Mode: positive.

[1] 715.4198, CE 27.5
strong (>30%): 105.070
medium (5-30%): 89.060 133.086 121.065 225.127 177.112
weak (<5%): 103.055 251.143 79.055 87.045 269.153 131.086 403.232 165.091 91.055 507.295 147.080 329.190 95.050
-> Small ions: 133.086 C6H13O3+, 121.065 C8H9O+, 105.070 C8H9+, 89.060 C4H9O2+. Possible markers: 133.086 (polyethylene glycol unit), 89.060 (polyethylene glycol unit).

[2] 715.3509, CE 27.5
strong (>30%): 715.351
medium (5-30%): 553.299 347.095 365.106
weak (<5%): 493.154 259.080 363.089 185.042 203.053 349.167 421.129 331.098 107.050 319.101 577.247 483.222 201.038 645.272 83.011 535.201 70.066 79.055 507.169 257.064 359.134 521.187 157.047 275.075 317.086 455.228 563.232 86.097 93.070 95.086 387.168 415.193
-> Precursor loses C6H10O5 to 553.299. Small ions: 107.050 C7H7O+, 95.086 C7H11+, 93.070 C7H9+, 86.097 C5H12N+.

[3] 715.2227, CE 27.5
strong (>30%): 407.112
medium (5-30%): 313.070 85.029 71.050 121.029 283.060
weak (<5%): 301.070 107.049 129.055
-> Small ions: 85.029 C4H5O2+, 71.050 C4H7O+.

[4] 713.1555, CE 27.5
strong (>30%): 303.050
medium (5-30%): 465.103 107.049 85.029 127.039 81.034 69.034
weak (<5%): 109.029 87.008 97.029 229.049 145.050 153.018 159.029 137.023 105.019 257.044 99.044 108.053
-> Ion C30H33O20+, likely [M+H]+ of C30H32O20; structure open.

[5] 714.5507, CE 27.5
strong (>30%): 262.253 [C18H32N+]
medium (5-30%): 516.478 [C34H62NO2+] 94.066 [C6H8N+] 67.055 [C5H7+] 534.487 91.055 [C7H7+] 79.055 [C6H7+] 95.086 [C7H11+] 81.071 [C6H9+] 69.071 [C5H9+] 93.070 [C7H9+] 250.253 [C17H32N+] 55.055 [C4H7+] 82.066 [C5H8N+] 96.081 [C6H10N+] 245.227 [C18H29+] 280.264 [C18H34NO+] 95.073 119.086 [C9H11+] 272.258 [C16H34NO2+] 56.050 [C3H6N+] 105.070 [C8H9+] 121.101 [C9H13+] 109.102 [C8H13+]
weak (<5%): 107.086 [C8H11+] 83.086 [C6H11+] 504.475 133.101 [C10H13+] 518.489 97.102 122.096 108.081 80.050 135.117 304.264 57.071
-> Tentatively the lipid HexCer 34:2;O3 (C40H75NO9, [M+H]+). (p = 0.60).

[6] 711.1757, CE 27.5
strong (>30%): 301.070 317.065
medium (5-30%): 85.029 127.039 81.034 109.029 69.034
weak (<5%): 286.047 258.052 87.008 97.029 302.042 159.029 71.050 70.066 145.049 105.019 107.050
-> The ion is C31H35O19+.

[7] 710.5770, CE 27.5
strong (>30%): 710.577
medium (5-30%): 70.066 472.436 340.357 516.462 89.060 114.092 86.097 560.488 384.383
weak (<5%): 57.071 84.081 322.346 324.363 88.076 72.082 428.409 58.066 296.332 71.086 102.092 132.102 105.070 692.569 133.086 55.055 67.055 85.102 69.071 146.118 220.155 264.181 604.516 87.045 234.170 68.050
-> Small ions: 133.086 C6H13O3+, 132.102 C6H14NO2+, 114.092 C6H12NO+, 105.070 C8H9+, 102.092 C5H12NO+, 89.060 C4H9O2+, 88.076 C4H10NO+, 86.097 C5H12N+, 85.102 C6H13+, 84.081 C5H10N+, 67.055 C5H7+. Possible markers: 89.060 (polyethylene glycol unit), 86.097 (leucine or isoleucine immonium), 84.081 (lysine or pipecolate immonium).

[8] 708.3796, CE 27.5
strong (>30%): 67.055 [C5H7+] 349.237 [C21H33O4+] 81.071 [C6H9+] 91.055 [C7H7+] 81.034 [C5H5O+] 211.133 [C12H19O3+] 219.174 [C15H23O+] 109.101 [C8H13+] 79.055 [C6H7+] 229.143 511.285 193.122 [C12H17O2+] 93.070 [C7H9+] 267.159 [C15H23O4+] 285.170 [C15H25O5+] 119.086 [C9H11+] 85.029 [C4H5O2+] 105.070 [C8H9+] 55.055 [C4H7+] 83.086 [C6H11+] 95.050 [C6H7O+] 439.269 [C24H39O7+]
medium (5-30%): 95.086 [C7H11+] 133.101 [C10H13+] 83.050 [C5H7O+] 147.117 [C11H15+] 107.085 [C8H11+] 107.050 [C7H7O+] 131.086 [C10H11+] 69.071 [C5H9+] 57.034 [C3H5O+] 121.101 [C9H13+] 135.116 [C10H15+] 421.256 145.101 [C11H13+] 163.111
-> Ion C33H58NO15+, likely [M+NH4]+ of C33H54O15; structure open. (p = 0.84).

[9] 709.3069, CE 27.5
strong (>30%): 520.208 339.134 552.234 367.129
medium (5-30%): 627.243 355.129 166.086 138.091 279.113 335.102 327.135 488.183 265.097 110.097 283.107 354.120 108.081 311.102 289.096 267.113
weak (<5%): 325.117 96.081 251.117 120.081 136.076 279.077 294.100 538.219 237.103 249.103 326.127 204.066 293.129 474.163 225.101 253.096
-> Small ions: 138.091 C8H12NO+, 110.097 C7H12N+, 108.081 C7H10N+.

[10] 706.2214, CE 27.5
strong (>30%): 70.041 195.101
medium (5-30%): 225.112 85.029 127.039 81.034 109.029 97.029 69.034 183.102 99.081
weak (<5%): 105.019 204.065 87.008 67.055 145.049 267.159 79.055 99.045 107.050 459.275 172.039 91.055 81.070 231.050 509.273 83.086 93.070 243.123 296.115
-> Small ions: 127.039 C6H7O3+, 109.029 C6H5O2+, 99.081 C6H11O+, 97.029 C5H5O2+, 85.029 C4H5O2+, 81.034 C5H5O+.

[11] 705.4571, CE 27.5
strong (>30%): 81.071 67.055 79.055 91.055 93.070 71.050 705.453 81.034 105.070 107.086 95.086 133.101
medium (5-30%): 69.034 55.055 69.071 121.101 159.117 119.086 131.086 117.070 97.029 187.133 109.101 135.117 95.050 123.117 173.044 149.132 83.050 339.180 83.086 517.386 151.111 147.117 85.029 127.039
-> Small ions: 159.117 C12H15+, 149.132 C11H17+, 147.117 C11H15+, 135.117 C10H15+, 133.101 C10H13+, 131.086 C10H11+, 127.039 C6H7O3+, 123.117 C9H15+, 121.101 C9H13+, 119.086 C9H11+, 117.070 C9H9+, 109.101 C8H13+, 107.086 C8H11+, 105.070 C8H9+, 97.029 C5H5O2+, 95.086 C7H11+, 95.050 C6H7O+, 93.070 C7H9+, 91.055 C7H7+, 85.029 C4H5O2+, 83.086 C6H11+, 83.050 C5H7O+, 81.071 C6H9+, 81.034 C5H5O+, 79.055 C6H7+, 69.071 C5H9+. Possible markers: 91.055 (benzyl or tropylium).

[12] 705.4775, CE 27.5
strong (>30%): 89.060 [C4H9O2+] 133.086 [C6H13O3+] 71.086 [C5H11+]
medium (5-30%): 87.045 [C4H7O2+] 291.232 121.065 [C8H9O+] 57.071 [C4H9+] 85.102 [C6H13+] 247.206 [C17H27O+] 177.112 [C8H17O4+] 91.055 [C7H7+] 147.081 [C10H11O+] 131.070 [C6H11O3+] 149.096 [C10H13O+] 135.080 [C9H11O+] 165.091 [C10H13O2+] 93.070 [C7H9+] 105.070 [C8H9+]
weak (<5%): 119.086 [C9H11+] 163.112 [C11H15O+] 107.050 [C7H7O+] 107.071 107.086 191.107 175.097 95.050 119.049 73.066 150.068 273.221 69.071 79.055 121.102 193.123 209.118 117.070
-> [M+H]+ of C37H68O12; a weak lead is CCCCCCCCCc1ccc(OCCOCCOCCOCCOCCOCCOCCOCCOCCOCCOCCO)cc1 or something close to it. Likely class: Phenol ethers. (p = 0.52).
Structure candidates for C37H68O12 [M+H]+, most likely first: 0.38 CCCCCCCCCc1ccc(OCCOCCOCCOCCOCCOCCOCCOCCOCCOCCOCCO)cc1 | 0.04 CCCCCCC(C)(C)c1ccc(OCCOCCOCCOCCOCCOCCOCCOCCOCCOCCOCCO)cc1 | 0.03 CCC(C)CCC(CC)c1ccc(OCCOCCOCCOCCOCCOCCOCCOCCOCCOCCOCCO)cc1 | 0.55 something else

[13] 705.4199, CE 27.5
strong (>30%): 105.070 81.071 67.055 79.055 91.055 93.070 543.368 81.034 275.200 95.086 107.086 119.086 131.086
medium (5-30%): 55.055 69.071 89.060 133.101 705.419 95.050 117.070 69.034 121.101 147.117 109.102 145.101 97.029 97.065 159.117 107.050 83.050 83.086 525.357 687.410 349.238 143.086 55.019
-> Precursor loses C6H10O5 to 543.368, C6H12O6 to 525.357. Small ions: 159.117 C12H15+, 147.117 C11H15+, 145.101 C11H13+, 143.086 C11H11+, 133.101 C10H13+, 131.086 C10H11+, 121.101 C9H13+, 119.086 C9H11+, 117.070 C9H9+, 109.102 C8H13+, 107.086 C8H11+, 107.050 C7H7O+, 105.070 C8H9+, 97.065 C6H9O+, 97.029 C5H5O2+, 95.086 C7H11+, 95.050 C6H7O+, 93.070 C7H9+, 91.055 C7H7+, 89.060 C4H9O2+, 83.086 C6H11+, 83.050 C5H7O+, 81.071 C6H9+, 81.034 C5H5O+, 79.055 C6H7+. Possible markers: 91.055 (benzyl or tropylium), 89.060 (polyethylene glycol unit).

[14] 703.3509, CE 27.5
strong (>30%): 86.097 [C5H12N+] 74.061 [C3H8NO+]
medium (5-30%): 328.187 [C15H26N3O5+] 457.229 310.176 [C13H22N6O3+•] 197.092 [C9H13N2O3+] 215.103 [C9H15N2O4+] 187.144 [C9H19N2O2+] 72.082 [C4H10N+] 282.181 [C14H24N3O3+] 344.181 148.060 [C5H10NO4+] 70.066 [C4H8N+] 69.071 [C5H9+] 84.045 [C4H6NO+] 300.192 243.134 [C11H19N2O4+] 215.138 102.055 [C4H8NO2+]
weak (<5%): 155.081 [C7H11N2O2+] 114.055 [C5H8NO2+] 247.129 [C10H19N2O5+] 56.050 [C3H6N+] 86.061 [C4H8NO+] 101.071 183.113 201.124 439.219 84.081 130.050 229.119 129.102 169.097
-> Ion formula probably C30H51N6O13+. (p = 0.59).
Structure candidates for C30H50N6O13 [M+H]+, most likely first: 0.05 CCC(C)C(NC(=O)C(CCC(=O)O)NC(=O)C(CC(=O)O)NC(=O)C(NC(=O)C(N)CC(C)C)C(C)C)C(=O)NC(CC(=O)O)C(=O)O (in silico) | 0.05 CC(C)CC(NC(=O)C(CC(C)C)NC(=O)C(CC(=O)O)NC(=O)C(CC(=O)O)NC(=O)C(CC(C)C)NC(=O)C(N)CC(=O)O)C(=O)O | 0.90 something else

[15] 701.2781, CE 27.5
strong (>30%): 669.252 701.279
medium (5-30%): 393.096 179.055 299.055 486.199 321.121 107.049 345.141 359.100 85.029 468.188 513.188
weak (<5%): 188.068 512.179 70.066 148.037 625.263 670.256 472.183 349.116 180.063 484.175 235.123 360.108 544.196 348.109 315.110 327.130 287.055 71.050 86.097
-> Ion C35H42N4NaO10+, likely [M+Na]+ of C35H42N4O10; structure open.

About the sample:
Source given for the study: Cucurbita moschata
Mass spectrometer: Q Exactive
Study: Reference metabolome of Cucurbita moschata, several tissues, redundant spectra removed
